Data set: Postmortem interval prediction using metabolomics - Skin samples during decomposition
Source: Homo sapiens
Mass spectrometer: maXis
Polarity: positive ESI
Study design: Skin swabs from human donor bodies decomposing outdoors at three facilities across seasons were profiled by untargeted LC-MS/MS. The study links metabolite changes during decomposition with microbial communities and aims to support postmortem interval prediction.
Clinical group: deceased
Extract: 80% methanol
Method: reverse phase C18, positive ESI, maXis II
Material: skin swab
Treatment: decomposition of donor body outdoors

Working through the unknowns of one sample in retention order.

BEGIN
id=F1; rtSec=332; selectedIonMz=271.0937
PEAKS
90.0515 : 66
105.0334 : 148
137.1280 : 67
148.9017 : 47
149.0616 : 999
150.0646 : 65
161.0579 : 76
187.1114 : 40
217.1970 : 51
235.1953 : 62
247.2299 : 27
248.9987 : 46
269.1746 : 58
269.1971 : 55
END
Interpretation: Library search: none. Formula candidates: C14H16NaO4+ 0.10.

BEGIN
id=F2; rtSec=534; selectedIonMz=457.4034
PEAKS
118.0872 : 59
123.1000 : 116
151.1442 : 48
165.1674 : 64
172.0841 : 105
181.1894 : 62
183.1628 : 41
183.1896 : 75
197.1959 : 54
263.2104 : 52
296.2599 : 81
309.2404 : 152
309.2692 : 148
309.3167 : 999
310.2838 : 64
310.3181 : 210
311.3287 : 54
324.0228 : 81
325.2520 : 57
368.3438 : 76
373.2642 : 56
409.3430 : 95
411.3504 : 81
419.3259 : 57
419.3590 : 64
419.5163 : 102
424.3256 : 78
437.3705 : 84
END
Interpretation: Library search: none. Formula candidates: C31H53O2+ 0.12. Small ions: 118.0872 C5H12NO2+.

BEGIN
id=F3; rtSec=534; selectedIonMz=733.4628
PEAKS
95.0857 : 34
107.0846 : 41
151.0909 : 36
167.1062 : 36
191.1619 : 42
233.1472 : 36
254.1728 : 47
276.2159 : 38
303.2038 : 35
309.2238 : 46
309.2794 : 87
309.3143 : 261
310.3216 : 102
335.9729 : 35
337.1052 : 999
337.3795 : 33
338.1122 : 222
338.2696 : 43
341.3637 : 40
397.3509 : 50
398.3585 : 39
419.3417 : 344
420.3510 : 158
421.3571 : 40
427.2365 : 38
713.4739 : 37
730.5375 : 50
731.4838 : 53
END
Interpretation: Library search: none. Formula: undetermined.

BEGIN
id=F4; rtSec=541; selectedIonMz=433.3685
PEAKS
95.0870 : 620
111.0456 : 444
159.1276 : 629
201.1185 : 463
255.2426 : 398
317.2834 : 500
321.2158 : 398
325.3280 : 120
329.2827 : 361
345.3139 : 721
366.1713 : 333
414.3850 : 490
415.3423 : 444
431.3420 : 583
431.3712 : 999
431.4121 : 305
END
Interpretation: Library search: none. Formula: undetermined. Small ions: 111.0456 C6H7O2+, 95.0870 C7H11+.

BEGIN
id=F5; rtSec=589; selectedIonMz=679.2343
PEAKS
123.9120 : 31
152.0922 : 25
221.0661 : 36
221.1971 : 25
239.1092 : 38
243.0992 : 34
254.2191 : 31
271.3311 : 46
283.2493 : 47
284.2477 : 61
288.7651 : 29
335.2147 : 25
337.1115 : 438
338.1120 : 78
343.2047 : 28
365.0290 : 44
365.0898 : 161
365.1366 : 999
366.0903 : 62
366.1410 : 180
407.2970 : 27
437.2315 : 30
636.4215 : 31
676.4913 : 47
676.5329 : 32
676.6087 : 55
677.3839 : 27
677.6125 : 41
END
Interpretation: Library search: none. Formula candidates: C36H39O13+ 0.26.
